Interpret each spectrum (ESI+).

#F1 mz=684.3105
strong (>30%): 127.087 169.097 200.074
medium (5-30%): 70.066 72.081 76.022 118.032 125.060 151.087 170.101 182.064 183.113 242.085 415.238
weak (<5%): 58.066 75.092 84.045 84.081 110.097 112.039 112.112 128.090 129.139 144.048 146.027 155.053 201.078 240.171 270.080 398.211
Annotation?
By mass alone: 169.097 C8H13N2O2+, 151.087 C8H11N2O+, 127.087 C6H11N2O+, 125.060 C7H9O2+, 72.081 C4H10N+, 70.066 C4H8N+. No confident formula. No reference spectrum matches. Elutes at 2.7 min.

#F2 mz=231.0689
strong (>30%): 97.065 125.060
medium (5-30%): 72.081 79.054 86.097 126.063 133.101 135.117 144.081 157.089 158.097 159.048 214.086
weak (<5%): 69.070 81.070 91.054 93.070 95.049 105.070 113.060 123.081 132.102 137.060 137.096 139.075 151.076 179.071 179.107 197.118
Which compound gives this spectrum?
Tentative composition C10H15O4S+. (p = 0.60). Elutes at 2.1 min.
Annotated peaks: m/z 79.054 C6H7+ loss of C4H8O4S; m/z 81.070 C6H9+ loss of C4H6O4S; m/z 97.065 C6H9O+ loss of C4H6O3S; m/z 125.060 C7H9O2+ loss of C3H6O2S; m/z 133.101 C10H13+ loss of H2O4S; m/z 135.117 C10H15+ loss of O4S; m/z 151.076 C9H11O2+ loss of CH4O2S; m/z 159.048 C7H11O2S+ loss of C3H4O2

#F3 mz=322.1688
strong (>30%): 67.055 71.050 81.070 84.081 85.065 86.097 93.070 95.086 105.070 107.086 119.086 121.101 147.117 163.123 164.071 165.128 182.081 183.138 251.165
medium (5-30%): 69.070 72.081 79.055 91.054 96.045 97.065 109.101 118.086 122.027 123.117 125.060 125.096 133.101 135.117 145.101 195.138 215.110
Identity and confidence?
By mass alone: 165.128 C11H17O+, 163.123 C10H15N2+, 147.117 C11H15+, 145.101 C11H13+, 135.117 C10H15+, 133.101 C10H13+, 125.096 C8H13O+, 123.117 C9H15+, 119.086 C9H11+, 118.086 C5H12NO2+, 109.101 C8H13+, 107.086 C8H11+, 105.070 C8H9+, 97.065 C6H9O+, 96.045 C5H6NO+, 95.086 C7H11+, 93.070 C7H9+, 91.054 C7H7+, 86.097 C5H12N+, 85.065 C5H9O+, 84.081 C5H10N+, 81.070 C6H9+, 79.055 C6H7+, 72.081 C4H10N+, 71.050 C4H7O+, 69.070 C5H9+, 67.055 C5H7+. Candidate ion formulas, none certain: C14H28NO5S+, score 0.23. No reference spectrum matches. Elutes at 2.6 min.

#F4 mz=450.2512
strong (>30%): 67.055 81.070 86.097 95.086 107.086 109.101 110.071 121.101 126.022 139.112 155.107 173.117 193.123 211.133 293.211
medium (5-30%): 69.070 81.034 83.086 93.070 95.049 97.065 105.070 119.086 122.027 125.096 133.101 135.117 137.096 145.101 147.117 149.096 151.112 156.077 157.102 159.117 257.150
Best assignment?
By mass alone: 173.117 C9H17O3+, 159.117 C12H15+, 157.102 C12H13+, 156.077 C6H10N3O2+, 155.107 C9H15O2+, 151.112 C10H15O+, 149.096 C10H13O+, 147.117 C11H15+, 145.101 C11H13+, 139.112 C9H15O+, 137.096 C9H13O+, 135.117 C10H15+, 133.101 C10H13+, 125.096 C8H13O+, 119.086 C9H11+, 110.071 C5H8N3+, 109.101 C8H13+, 107.086 C8H11+, 105.070 C8H9+, 97.065 C6H9O+, 95.086 C7H11+, 95.049 C6H7O+, 93.070 C7H9+, 86.097 C5H12N+, 83.086 C6H11+, 81.070 C6H9+, 81.034 C5H5O+, 69.070 C5H9+, 67.055 C5H7+. No confident formula. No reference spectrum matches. Elutes at 3.4 min.

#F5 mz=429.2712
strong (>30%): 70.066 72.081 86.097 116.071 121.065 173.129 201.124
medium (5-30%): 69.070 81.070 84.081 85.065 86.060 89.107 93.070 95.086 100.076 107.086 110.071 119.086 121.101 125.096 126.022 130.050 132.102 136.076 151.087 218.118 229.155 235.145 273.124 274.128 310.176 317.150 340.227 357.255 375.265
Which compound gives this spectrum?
Tentative composition C20H37N4O6+. (p = 0.79). Elutes at 2.6 min.
Annotated peaks: m/z 69.070 C5H9+; m/z 70.066 C4H8N+; m/z 72.081 C4H10N+; m/z 81.070 C6H9+; m/z 84.081 C5H10N+; m/z 85.065 C5H9O+; m/z 86.060 C4H8NO+; m/z 86.097 C5H12N+; m/z 89.107 C4H13N2+; m/z 93.070 C7H9+; m/z 95.086 C7H11+; m/z 100.076 C5H10NO+; m/z 107.086 C8H11+; m/z 110.071 C5H8N3+; m/z 116.071 C5H10NO2+; m/z 119.086 C9H11+; m/z 121.065 C8H9O+; m/z 125.096 C8H13O+; m/z 130.050 C5H8NO3+; m/z 132.102 C6H14NO2+; m/z 136.076 C8H10NO+; m/z 151.087 C8H11N2O+; m/z 173.129 C8H17N2O2+; m/z 201.124 C9H17N2O3+; m/z 218.118 C13H16NO2+; m/z 229.155 C11H21N2O3+; m/z 235.145 C13H19N2O2+ loss of C7H18N2O4; m/z 310.176 C15H24N3O4+ loss of C5H13NO2

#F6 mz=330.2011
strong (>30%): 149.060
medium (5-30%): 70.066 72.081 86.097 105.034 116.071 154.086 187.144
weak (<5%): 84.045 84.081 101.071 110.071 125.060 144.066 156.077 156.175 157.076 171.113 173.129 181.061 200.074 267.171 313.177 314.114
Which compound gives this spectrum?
By mass alone: 154.086 C8H12NO2+, 116.071 C5H10NO2+, 86.097 C5H12N+, 72.081 C4H10N+, 70.066 C4H8N+. No confident formula. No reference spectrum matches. Elutes at 1.9 min.

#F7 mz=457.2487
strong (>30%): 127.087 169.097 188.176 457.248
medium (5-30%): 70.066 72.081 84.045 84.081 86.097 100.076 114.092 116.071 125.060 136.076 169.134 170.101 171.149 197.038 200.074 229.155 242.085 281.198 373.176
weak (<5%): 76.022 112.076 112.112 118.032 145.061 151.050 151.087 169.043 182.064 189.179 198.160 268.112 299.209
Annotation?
By mass alone: 171.149 C9H19N2O+, 169.134 C9H17N2O+, 169.097 C8H13N2O2+, 136.076 C8H10NO+, 127.087 C6H11N2O+, 125.060 C7H9O2+, 116.071 C5H10NO2+, 114.092 C6H12NO+, 100.076 C5H10NO+, 86.097 C5H12N+, 84.081 C5H10N+, 84.045 C4H6NO+, 72.081 C4H10N+, 70.066 C4H8N+. Candidate ion formulas, none certain: C21H37N4O5S+, score 0.33. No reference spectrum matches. Elutes at 2.0 min.

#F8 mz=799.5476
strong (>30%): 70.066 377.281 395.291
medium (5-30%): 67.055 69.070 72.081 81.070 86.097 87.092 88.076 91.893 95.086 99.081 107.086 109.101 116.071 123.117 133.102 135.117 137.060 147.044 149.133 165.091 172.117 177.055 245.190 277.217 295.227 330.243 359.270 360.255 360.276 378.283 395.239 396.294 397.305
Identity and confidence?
By mass alone: 165.091 C10H13O2+, 149.133 C11H17+, 137.060 C8H9O2+, 135.117 C10H15+, 133.102 C10H13+, 123.117 C9H15+, 116.071 C5H10NO2+, 109.101 C8H13+, 107.086 C8H11+, 99.081 C6H11O+, 95.086 C7H11+, 88.076 C4H10NO+, 87.092 C4H11N2+, 86.097 C5H12N+, 81.070 C6H9+, 72.081 C4H10N+, 70.066 C4H8N+, 69.070 C5H9+, 67.055 C5H7+. No confident formula. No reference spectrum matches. Elutes at 3.7 min.

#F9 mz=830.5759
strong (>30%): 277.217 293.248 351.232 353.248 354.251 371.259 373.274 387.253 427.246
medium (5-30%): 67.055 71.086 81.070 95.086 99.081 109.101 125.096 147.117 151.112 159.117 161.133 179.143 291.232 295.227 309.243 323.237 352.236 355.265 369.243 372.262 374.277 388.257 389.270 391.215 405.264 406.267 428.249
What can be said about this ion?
By mass alone: 161.133 C12H17+, 159.117 C12H15+, 151.112 C10H15O+, 147.117 C11H15+, 125.096 C8H13O+, 109.101 C8H13+, 99.081 C6H11O+, 95.086 C7H11+, 81.070 C6H9+, 71.086 C5H11+, 67.055 C5H7+. No confident formula. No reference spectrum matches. Elutes at 3.7 min.

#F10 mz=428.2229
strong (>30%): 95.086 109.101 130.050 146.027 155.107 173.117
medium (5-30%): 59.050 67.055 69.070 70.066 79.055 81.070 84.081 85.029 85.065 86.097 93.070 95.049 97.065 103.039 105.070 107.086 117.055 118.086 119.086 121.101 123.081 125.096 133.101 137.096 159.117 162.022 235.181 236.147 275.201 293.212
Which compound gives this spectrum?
By mass alone: 173.117 C9H17O3+, 159.117 C12H15+, 155.107 C9H15O2+, 137.096 C9H13O+, 133.101 C10H13+, 130.050 C5H8NO3+, 125.096 C8H13O+, 123.081 C8H11O+, 119.086 C9H11+, 118.086 C5H12NO2+, 117.055 C5H9O3+, 109.101 C8H13+, 107.086 C8H11+, 105.070 C8H9+, 103.039 C4H7O3+, 97.065 C6H9O+, 95.086 C7H11+, 95.049 C6H7O+, 93.070 C7H9+, 86.097 C5H12N+, 85.065 C5H9O+, 85.029 C4H5O2+, 84.081 C5H10N+, 81.070 C6H9+, 79.055 C6H7+, 70.066 C4H8N+, 69.070 C5H9+, 67.055 C5H7+, 59.050 C3H7O+. No confident formula. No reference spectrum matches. Elutes at 3.2 min.

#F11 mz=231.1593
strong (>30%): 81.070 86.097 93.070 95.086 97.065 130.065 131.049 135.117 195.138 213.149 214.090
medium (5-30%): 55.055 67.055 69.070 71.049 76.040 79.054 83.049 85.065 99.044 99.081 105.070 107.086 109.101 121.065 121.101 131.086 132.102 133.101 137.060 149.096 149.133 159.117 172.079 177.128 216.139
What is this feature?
Precursor loses H2O to 213.149, 2 H2O to 195.138, 3 H2O to 177.128. By mass alone: 130.065 C9H8N+, 109.101 C8H13+, 99.081 C6H11O+, 99.044 C5H7O2+, 97.065 C6H9O+, 95.086 C7H11+, 86.097 C5H12N+, 85.065 C5H9O+, 83.049 C5H7O+, 81.070 C6H9+, 71.049 C4H7O+, 69.070 C5H9+, 67.055 C5H7+, 55.055 C4H7+. No confident formula. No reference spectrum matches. Elutes at 2.5 min.

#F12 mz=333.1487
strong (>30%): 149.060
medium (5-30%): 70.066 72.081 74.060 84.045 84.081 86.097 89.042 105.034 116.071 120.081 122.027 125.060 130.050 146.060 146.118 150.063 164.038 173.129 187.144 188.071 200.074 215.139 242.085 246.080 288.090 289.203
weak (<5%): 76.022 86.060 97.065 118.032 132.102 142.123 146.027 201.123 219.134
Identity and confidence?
Tentative composition C14H25N2O5S+. (p = 0.54). Elutes at 2.2 min.
Annotated peaks: m/z 70.066 C4H8N+; m/z 72.081 C4H10N+; m/z 74.060 C3H8NO+; m/z 84.045 C4H6NO+; m/z 84.081 C5H10N+; m/z 86.097 C5H12N+; m/z 89.042 C4H9S+; m/z 97.065 C6H9O+; m/z 105.034 C7H5O+; m/z 116.071 C5H10NO2+; m/z 118.032 C4H8NOS+; m/z 120.081 C8H10N+; m/z 122.027 C3H8NO2S+; m/z 125.060 C7H9O2+; m/z 130.050 C5H8NO3+; m/z 132.102 C6H14NO2+; m/z 142.123 C8H16NO+ loss of C6H9NO4S; m/z 146.060 C9H8NO+ loss of C5H17NO4S; m/z 146.118 C7H16NO2+ loss of C7H9NO3S; m/z 149.060 C9H9O2+ loss of C5H16N2O3S; m/z 164.038 C5H10NO3S+ loss of C9H15NO2; m/z 173.129 C8H17N2O2+ loss of C6H8O3S; m/z 187.144 C9H19N2O2+ loss of C5H6O3S; m/z 188.071 C11H10NO2+ loss of C3H15NO3S; m/z 200.074 C9H14NO2S+ loss of C5H11NO3; m/z 201.123 C9H17N2O3+ loss of C5H8O2S; m/z 215.139 C10H19N2O3+ loss of C4H6O2S; m/z 219.134 C9H19N2O4+ loss of C5H6OS; m/z 242.085 C11H16NO3S+ loss of C3H9NO2; m/z 246.080 C10H16NO4S+ loss of C4H9NO; m/z 288.090 C12H18NO5S+ loss of C2H7N

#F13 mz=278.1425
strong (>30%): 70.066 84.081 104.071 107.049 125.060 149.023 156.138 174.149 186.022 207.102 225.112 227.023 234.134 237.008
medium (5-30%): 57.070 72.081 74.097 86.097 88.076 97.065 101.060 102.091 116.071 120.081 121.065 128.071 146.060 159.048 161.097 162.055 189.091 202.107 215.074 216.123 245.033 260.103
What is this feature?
By mass alone: 174.149 C9H20NO2+, 156.138 C9H18NO+, 128.071 C6H10NO2+, 120.081 C8H10N+, 116.071 C5H10NO2+, 104.071 C4H10NO2+, 102.091 C5H12NO+, 101.060 C5H9O2+, 97.065 C6H9O+, 88.076 C4H10NO+, 86.097 C5H12N+, 84.081 C5H10N+, 74.097 C4H12N+, 72.081 C4H10N+, 70.066 C4H8N+, 57.070 C4H9+. Candidate ion formulas, none certain: C12H24NO4S+, score 0.33. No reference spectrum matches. Elutes at 1.8 min.

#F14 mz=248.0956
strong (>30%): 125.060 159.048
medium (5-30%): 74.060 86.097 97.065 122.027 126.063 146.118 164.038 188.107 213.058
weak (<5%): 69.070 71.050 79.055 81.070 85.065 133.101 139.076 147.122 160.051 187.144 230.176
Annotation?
Tentative composition C10H18NO4S+. (p = 0.57). Elutes at 2.1 min.
Annotated peaks: m/z 74.060 C3H8NO+ loss of C7H10O3S; m/z 85.065 C5H9O+ loss of C5H9NO3S; m/z 86.097 C5H12N+ loss of C5H6O4S; m/z 97.065 C6H9O+ loss of C4H9NO3S; m/z 122.027 C3H8NO2S+ loss of C7H10O2; m/z 125.060 C7H9O2+ loss of C3H9NO2S; m/z 146.118 C7H16NO2+ loss of C3H2O2S; m/z 159.048 C7H11O2S+ loss of C3H7NO2; m/z 164.038 C5H10NO3S+ loss of C5H8O; m/z 213.058 C10H13O3S+ loss of H2O + NH3

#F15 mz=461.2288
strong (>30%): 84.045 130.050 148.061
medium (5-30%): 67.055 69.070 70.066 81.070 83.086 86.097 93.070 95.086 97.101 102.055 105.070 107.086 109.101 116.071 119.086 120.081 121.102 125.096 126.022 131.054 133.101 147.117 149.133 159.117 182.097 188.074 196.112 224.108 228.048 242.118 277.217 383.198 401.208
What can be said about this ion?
Tentative composition C24H33N2O7+. (p = 0.58). Elutes at 3.3 min.
Annotated peaks: m/z 67.055 C5H7+; m/z 69.070 C5H9+; m/z 70.066 C4H8N+; m/z 81.070 C6H9+; m/z 83.086 C6H11+; m/z 84.045 C4H6NO+; m/z 86.097 C5H12N+; m/z 93.070 C7H9+; m/z 95.086 C7H11+; m/z 97.101 C7H13+; m/z 102.055 C4H8NO2+; m/z 105.070 C8H9+; m/z 107.086 C8H11+; m/z 109.101 C8H13+; m/z 116.071 C5H10NO2+; m/z 119.086 C9H11+; m/z 120.081 C8H10N+; m/z 125.096 C8H13O+; m/z 130.050 C5H8NO3+; m/z 133.101 C10H13+; m/z 147.117 C11H15+; m/z 148.061 C5H10NO4+; m/z 149.133 C11H17+; m/z 159.117 C12H15+; m/z 182.097 C13H12N+; m/z 196.112 C14H14N+; m/z 224.108 C15H14NO+; m/z 242.118 C15H16NO2+; m/z 277.217 C18H29O2+ loss of C6H4N2O5; m/z 383.198 C22H27N2O4+ loss of C2H6O3; m/z 401.208 C22H29N2O5+ loss of C2H4O2

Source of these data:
Organism: Mus musculus
Acquired on: Q Exactive
Material: feces
Method: C18 positive mode DDA Q Exactive
Study: Maternal Infant Mouse Antibiotics
